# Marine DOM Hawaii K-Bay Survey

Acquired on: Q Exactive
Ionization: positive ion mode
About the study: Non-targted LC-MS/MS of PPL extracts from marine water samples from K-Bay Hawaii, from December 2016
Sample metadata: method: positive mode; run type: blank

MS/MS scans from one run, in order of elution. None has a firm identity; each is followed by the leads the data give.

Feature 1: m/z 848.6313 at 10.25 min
87.044	35
99.081	33
101.096	23
115.075	127	C6H11O2+
117.091	999	C6H13O2+
118.095	37
128.165	18
175.133	261	C9H19O3+
176.137	23
233.174	136	C12H25O4+
447.345	104	C28H47O4+
448.351	24
Call: [M+NH4]+ of C42H86O15, probably CC(O)COC(C)COC(C)COC(C)COC(C)COC(C)COC(C)COC(C)COC(C)COC(C)COC(C)COC(C)COC(C)COC(C)CO.
Candidates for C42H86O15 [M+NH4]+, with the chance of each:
CC(O)COC(C)COC(C)COC(C)COC(C)COC(C)COC(C)COC(C)COC(C)COC(C)COC(C)COC(C)COC(C)COC(C)CO 0.78
other 0.22

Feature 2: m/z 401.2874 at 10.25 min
90.976	15
128.954	22
129.987	72
159.903	12
191.789	13
266.171	14
283.263	436	C18H35O2+ (C4H6O4 lost)
284.264	16
316.843	13
401.288	999	C22H41O6+ (precursor)
Call: Best ion formula, uncertain: C22H41O6+. This scan alone may not settle the call.

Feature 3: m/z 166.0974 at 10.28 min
83.061	16
84.045	28
84.960	76
102.970	13
124.087	999	C6H10N3+ (C2H2O lost)
125.071	84	C6H9N2O+ (C2H3N lost)
125.082	70
125.090	80
125.106	11
148.087	16
149.071	14
149.082	13
166.098	311	C8H12N3O+ (precursor)
Call: C8H12N3O+; most likely C8H11N3O as [M+H]+. No structure assigned.
Candidates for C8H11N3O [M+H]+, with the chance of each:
N-(2,5-dimethylpyrimidin-4-yl)acetamide, CC(=O)Nc1nc(C)ncc1C (in silico) 0.09
CC(=O)Nc1cnc(C)nc1C (in silico) 0.04
CC(=O)Nc1nc(C)cnc1C (in silico) 0.04
other 0.83

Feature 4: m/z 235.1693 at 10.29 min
123.044	17	C7H7O2+ (C8H16 lost)
179.107	269	C11H15O2+ (C4H8 lost)
180.110	35
235.169	999	C15H23O2+ (precursor)
Call: [M+H]+ of C15H22O2, probably 3,5-Ditert-butyl-4-hydroxybenzaldehyde, CC(C)(C)c1cc(C=O)cc(C(C)(C)C)c1O.
Candidates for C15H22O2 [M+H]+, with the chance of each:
3,5-Ditert-butyl-4-hydroxybenzaldehyde, CC(C)(C)c1cc(C=O)cc(C(C)(C)C)c1O 0.82
3,5-Di-tert-butylsalicylaldehyde, CC(C)(C)c1cc(C=O)c(O)c(C(C)(C)C)c1 0.05
other 0.13

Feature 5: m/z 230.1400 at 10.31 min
107.060	45	C6H7N2+ (C6H9N3 lost)
121.973	24
124.087	44	C6H10N3+ (C6H6N2 lost)
148.087	159	C8H10N3+ (C4H6N2 lost)
149.071	113
149.082	20	C7H9N4+ (C5H7N lost)
162.998	46
165.963	16
172.087	20	C10H10N3+ (C2H6N2 lost)
184.889	55
189.114	146	C10H13N4+ (C2H3N lost)
190.097	71
213.114	14	C12H13N4+ (NH3 lost)
230.141	999	C12H16N5+ (precursor)
Call: Best ion formula, uncertain: C12H16N5+. Likely class: Diazines.

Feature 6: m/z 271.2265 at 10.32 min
81.070	495	C6H9+ (C10H22O3 lost)
83.086	489	C6H11+ (C10H20O3 lost)
85.065	420	C5H9O+ (C11H22O2 lost)
95.086	652	C7H11+ (C9H20O3 lost)
97.101	505	C7H13+ (C9H18O3 lost)
99.081	262	C6H11O+ (C10H20O2 lost)
109.101	452	C8H13+ (C8H18O3 lost)
111.117	270	C8H15+ (C8H16O3 lost)
123.117	326	C9H15+ (C7H16O3 lost)
217.196	243	C16H25+ (3 H2O lost)
230.141	999
231.124	267
254.248	305
271.228	553	C16H31O3+ (precursor)
Call: C16H31O3+; most likely C16H30O3 as [M+H]+. No structure assigned.

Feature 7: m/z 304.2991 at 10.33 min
85.101	100	C6H13+
89.060	87
90.085	13
90.977	139
91.054	433	C7H7+
92.057	48
109.101	15
118.891	14
151.097	33
176.169	16
212.237	264	C14H30N+ (C7H8 lost)
213.241	67
263.198	28
304.299	999	C21H38N+ (precursor)
Call: [M]+ of C21H38N; probably Benzododecinium, CCCCCCCCCCCC[N+](C)(C)Cc1ccccc1 or a near isomer. Likely class: Benzene and substituted derivatives. This scan alone may not settle the call.
Candidates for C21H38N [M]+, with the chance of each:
Benzododecinium, CCCCCCCCCCCC[N+](C)(C)Cc1ccccc1 0.90
other 0.10

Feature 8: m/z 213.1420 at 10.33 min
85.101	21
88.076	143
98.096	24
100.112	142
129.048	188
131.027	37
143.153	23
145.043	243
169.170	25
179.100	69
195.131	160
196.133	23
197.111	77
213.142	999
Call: Neutral losses: H2O to 195.131. Formula: undetermined. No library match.

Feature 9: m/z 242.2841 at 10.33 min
85.101	155	C6H13+ (C10H23N lost)
86.105	11
242.284	999	C16H36N+ (precursor)
Call: Composition C16H36N+; not identified further. Likely class: Organonitrogen compounds.

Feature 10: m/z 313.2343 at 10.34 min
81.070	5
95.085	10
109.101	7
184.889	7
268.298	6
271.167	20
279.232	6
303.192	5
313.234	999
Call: Composition C16H34NaO4+; not identified further. Another ion of the same compound would help confirm this.

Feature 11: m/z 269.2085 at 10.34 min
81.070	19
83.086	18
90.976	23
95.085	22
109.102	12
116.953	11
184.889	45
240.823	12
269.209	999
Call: Best ion formula, uncertain: C14H30NaO3+. Another ion of the same compound would help confirm this.

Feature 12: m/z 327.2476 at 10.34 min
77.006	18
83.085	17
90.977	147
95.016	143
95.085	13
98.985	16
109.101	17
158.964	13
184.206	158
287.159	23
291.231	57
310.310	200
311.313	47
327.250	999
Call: Formula: undetermined. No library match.

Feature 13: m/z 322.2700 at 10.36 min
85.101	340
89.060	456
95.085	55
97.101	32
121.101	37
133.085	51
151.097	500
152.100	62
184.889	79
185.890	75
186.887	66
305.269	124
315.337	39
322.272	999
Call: Formula: undetermined. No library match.

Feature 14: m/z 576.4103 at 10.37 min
87.044	161	C4H7O2+
89.060	999	C4H9O2+
90.977	110
121.065	261	C8H9O+
133.086	747	C6H13O3+
147.080	135	C10H11O+
158.963	57
165.091	163	C10H13O2+
177.112	170	C8H17O4+
233.190	269	C16H25O+
277.216	392	C18H29O2+
447.258	138	C22H39O9+ (C8H19N lost)
559.382	153	C30H55O9+ (NH3 lost)
560.389	60
Call: [M+NH4]+ of C30H54O9; best candidate, uncertain: Anapoe-X-114, CC(C)(C)CC(C)(C)c1ccc(OCCOCCOCCOCCOCCOCCOCCOCCO)cc1.
Candidates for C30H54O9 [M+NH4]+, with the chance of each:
Anapoe-X-114, CC(C)(C)CC(C)(C)c1ccc(OCCOCCOCCOCCOCCOCCOCCOCCO)cc1 0.51
CCCCCCCCc1ccc(OCCOCCOCCOCCOCCOCCOCCOCCO)cc1 0.11
other 0.38

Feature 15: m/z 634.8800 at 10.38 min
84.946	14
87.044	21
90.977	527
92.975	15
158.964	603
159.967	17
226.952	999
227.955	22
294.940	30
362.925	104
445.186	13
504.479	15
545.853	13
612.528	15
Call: Likely inorganic or metal-containing ion.

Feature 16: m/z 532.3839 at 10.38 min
87.044	110	C4H7O2+
89.060	999
121.065	382	C8H9O+
133.086	785
147.081	145	C10H11O+
165.091	259	C10H13O2+
177.113	204
209.118	133	C12H17O3+
233.189	256	C16H25O+
277.215	350	C18H29O2+
321.243	86
403.233	277	C20H35O8+ (C8H19N lost)
515.359	262	C28H51O8+ (NH3 lost)
516.361	115
Call: [M+NH4]+ of C28H50O8, probably CC(C)(C)CC(C)(C)c1ccc(OCCOCCOCCOCCOCCOCCOCCO)cc1. Likely class: Benzene and substituted derivatives.
Candidates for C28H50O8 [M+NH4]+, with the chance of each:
CC(C)(C)CC(C)(C)c1ccc(OCCOCCOCCOCCOCCOCCOCCO)cc1 0.77
other 0.23

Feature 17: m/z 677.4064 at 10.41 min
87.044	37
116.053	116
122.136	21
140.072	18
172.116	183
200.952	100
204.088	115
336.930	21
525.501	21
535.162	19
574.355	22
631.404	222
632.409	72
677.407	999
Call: Neutral losses: CH2O2 to 631.404. Formula: undetermined. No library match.

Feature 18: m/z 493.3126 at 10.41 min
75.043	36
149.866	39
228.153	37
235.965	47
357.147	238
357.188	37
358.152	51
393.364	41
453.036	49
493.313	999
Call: Composition C26H46NaO7+; not identified further. Another ion of the same compound would help confirm this.

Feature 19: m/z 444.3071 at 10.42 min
83.086	178	C6H11+
89.060	58	C4H9O2+
98.984	93	H4O4P+
101.096	285	C6H13O+
121.065	36
133.086	36
143.010	111	C2H8O5P+
199.073	999	C6H16O5P+
200.077	65
299.161	717	C12H28O6P+ (C8H19NO lost)
300.165	124
315.180	60
399.251	379	C18H40O7P+ (C2H7N lost)
400.254	111
Call: C20H47NO7P+; most likely C20H43O7P as [M+NH4]+. No structure assigned.
Candidates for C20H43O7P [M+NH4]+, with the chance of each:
CCCCCCOCCOP(=O)(OCCOCCCC)OCCOCCCC (in silico) 0.10
other 0.90

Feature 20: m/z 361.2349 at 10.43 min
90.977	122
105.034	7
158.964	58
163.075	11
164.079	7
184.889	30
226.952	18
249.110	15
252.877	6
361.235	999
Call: Best ion formula, uncertain: C20H34NaO4+. This scan alone may not settle the call.

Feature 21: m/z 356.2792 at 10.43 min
89.060	278
93.070	73	C7H9+
95.086	49	C7H11+
121.065	583	C8H9O+
122.068	63
133.086	173
139.075	108	C8H11O2+
165.091	446	C10H13O2+ (C10H25NO2 lost)
166.094	73
227.128	999	C12H19O4+ (C8H19N lost)
228.131	132
315.192	52
338.340	139
339.227	64
Call: [M+NH4]+ of C20H34O4; best candidate, uncertain: CC(C)(C)CC(C)(C)c1ccc(OCCOCCOCCO)cc1.
Candidates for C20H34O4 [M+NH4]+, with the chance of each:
CC(C)(C)CC(C)(C)c1ccc(OCCOCCOCCO)cc1 0.61
CCCCCC(C)(C)c1ccc(OCCOCCOCCO)cc1 0.06
other 0.33

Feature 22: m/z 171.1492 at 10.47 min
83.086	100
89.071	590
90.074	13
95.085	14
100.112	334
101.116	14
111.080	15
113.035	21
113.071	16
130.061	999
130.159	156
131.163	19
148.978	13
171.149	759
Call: C9H19N2O+; most likely C9H18N2O as [M+H]+. No structure assigned.

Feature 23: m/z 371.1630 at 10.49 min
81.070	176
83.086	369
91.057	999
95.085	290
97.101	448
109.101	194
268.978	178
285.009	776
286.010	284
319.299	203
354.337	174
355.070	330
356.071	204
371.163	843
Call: Formula: undetermined. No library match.

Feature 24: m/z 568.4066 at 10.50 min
81.070	198	C6H9+
87.044	360	C4H7O2+
89.060	52	C4H9O2+
90.977	376
99.080	349	C6H11O+
101.096	92	C6H13O+
115.075	351	C6H11O2+
157.123	999	C9H17O2+
158.964	205
215.165	74	C12H23O3+
226.951	344
227.954	157
284.295	54	C18H38NO+
447.347	57
Call: C28H58NO10+; most likely C28H54O10 as [M+NH4]+. No structure assigned.

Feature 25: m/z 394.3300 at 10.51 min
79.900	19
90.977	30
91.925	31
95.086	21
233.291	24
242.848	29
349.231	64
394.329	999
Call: Best ion formula, uncertain: C24H44NO3+. This scan alone may not settle the call.

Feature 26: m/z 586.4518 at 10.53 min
85.101	157	C6H13+
87.044	70	C4H7O2+
89.060	999	C4H9O2+
90.063	60
99.116	22
117.091	44	C6H13O2+
133.086	659	C6H13O3+
134.089	20
177.112	176	C8H17O4+
221.138	25
287.259	19
415.254	53	C18H39O10+ (C11H25N lost)
447.346	24
569.427	26
Call: [M+NH4]+ of C29H60O10; probably CCCCCCCCCCCOCCOCCOCCOCCOCCOCCOCCOCCOCCO or a near isomer. Likely class: Organooxygen compounds.
Candidates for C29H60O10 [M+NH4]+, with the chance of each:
CCCCCCCCCCCOCCOCCOCCOCCOCCOCCOCCOCCOCCO 0.70
other 0.30

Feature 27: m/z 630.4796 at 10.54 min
83.086	20
85.101	143	C6H13+
87.044	82	C4H7O2+
89.060	999	C4H9O2+
90.063	21
97.102	22
117.091	73	C6H13O2+
131.071	19
133.086	521	C6H13O3+
134.089	21
155.180	21
177.112	125	C8H17O4+
243.231	27
613.454	46	C31H65O11+ (NH3 lost)
Call: [M+NH4]+ of C31H64O11; a weak lead is CCCCCCCCCCCOCCOCCOCCOCCOCCOCCOCCOCCOCCOCCO or something close to it. Likely class: Organooxygen compounds.
Candidates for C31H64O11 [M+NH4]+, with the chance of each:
CCCCCCCCCCCOCCOCCOCCOCCOCCOCCOCCOCCOCCOCCO 0.58
other 0.42

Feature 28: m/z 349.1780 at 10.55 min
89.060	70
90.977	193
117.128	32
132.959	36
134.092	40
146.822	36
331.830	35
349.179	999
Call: Formula: undetermined. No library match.

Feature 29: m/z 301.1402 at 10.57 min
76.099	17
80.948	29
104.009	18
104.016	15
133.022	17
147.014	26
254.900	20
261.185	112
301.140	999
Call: Composition C16H22NaO4+; not identified further. This scan alone may not settle the call.
